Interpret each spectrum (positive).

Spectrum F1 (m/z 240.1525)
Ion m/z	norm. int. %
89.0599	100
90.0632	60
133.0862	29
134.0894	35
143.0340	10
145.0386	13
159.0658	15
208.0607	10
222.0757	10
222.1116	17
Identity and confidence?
Composition C10H23O6+; not identified further. What was isolated is the M+1 isotope of that ion. RT = 2.2 min

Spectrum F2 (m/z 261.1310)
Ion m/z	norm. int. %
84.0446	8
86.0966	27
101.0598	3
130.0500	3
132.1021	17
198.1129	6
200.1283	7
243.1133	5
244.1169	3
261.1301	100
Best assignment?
By mass alone: 132.1021 C6H14NO2+, 86.0966 C5H12N+, 84.0446 C4H6NO+. Commonly read as 84.0446 (glutamate or glutamine fragment), though other structures fit. RT = 2.3 min

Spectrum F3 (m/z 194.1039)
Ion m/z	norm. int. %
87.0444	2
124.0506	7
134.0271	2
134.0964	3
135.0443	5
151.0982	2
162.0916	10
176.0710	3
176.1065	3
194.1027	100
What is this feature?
Likely formula C8H11N5O ([M+H]+, ion C8H12N5O+). RT = 2.3 min

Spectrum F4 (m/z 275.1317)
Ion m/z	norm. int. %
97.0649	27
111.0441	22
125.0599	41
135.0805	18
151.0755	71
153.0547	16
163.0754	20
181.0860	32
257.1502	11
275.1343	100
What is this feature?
Ranked ion formulas (unconfirmed): C13H23O4S+, score 0.55. If right, neutral C13H22O4S, [M+H]+. If C13H23O4S+: peaks explained: 181.0860 C10H13O3+, 163.0754 C10H11O2+, 153.0547 C8H9O3+, 151.0755 C9H11O2+, 135.0805 C9H11O+, 125.0599 C7H9O2+, 111.0441 C6H7O2+, 97.0649 C6H9O+. RT = 2.3 min

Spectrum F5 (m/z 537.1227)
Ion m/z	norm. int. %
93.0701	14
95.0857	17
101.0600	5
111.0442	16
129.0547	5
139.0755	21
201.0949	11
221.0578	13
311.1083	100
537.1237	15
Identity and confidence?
By mass alone: 139.0755 C8H11O2+, 129.0547 C6H9O3+, 111.0442 C6H7O2+, 101.0600 C5H9O2+, 95.0857 C7H11+, 93.0701 C7H9+. RT = 2.4 min

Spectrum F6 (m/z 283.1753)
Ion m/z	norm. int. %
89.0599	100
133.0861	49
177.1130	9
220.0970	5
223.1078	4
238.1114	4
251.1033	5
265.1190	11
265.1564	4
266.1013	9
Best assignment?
[M+H]+ of C12H26O7, probably Hexaethylene glycol, OCCOCCOCCOCCOCCOCCO. Likely class: Organooxygen compounds. RT = 2.5 min.
Ranked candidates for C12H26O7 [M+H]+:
Hexaethylene glycol, OCCOCCOCCOCCOCCOCCO, p=0.82
none of these, p=0.18
Peak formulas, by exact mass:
89.0599 = C4H9O2+ (*CCOCCO)
133.0861 = C6H13O3+ (*CCOCCOCCO)
177.1130 = C8H17O4+ (*CCOCCOCCOCCO)

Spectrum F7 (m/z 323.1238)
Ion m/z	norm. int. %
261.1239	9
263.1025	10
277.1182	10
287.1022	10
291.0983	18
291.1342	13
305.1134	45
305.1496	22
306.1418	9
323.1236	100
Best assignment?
Best ion formula, uncertain: C15H19N2O6+. RT = 2.5 min.
Peak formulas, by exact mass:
261.1239 = C14H17N2O3+
263.1025 = C13H15N2O4+
277.1182 = C14H17N2O4+
287.1022 = C15H15N2O4+
291.0983 = C14H15N2O5+
305.1134 = C15H17N2O5+
323.1236 = C15H19N2O6+ precursor

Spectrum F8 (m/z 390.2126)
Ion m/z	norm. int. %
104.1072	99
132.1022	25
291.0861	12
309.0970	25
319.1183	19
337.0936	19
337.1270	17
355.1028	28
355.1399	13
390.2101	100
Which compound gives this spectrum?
Ranked ion formulas (unconfirmed): C18H32NO8+, score 0.12. By mass alone: 132.1022 C6H14NO2+, 104.1072 C5H14NO+. Commonly read as 104.1072 (choline), though other structures fit. RT = 2.7 min

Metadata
Source given for the study: Ocean Environmental Samples
Mass spectrometer: Q Exactive
Method: Q Exactive
Title: 220420 EcoHABMBARI0421 EnvMetabOrbi
MassIVE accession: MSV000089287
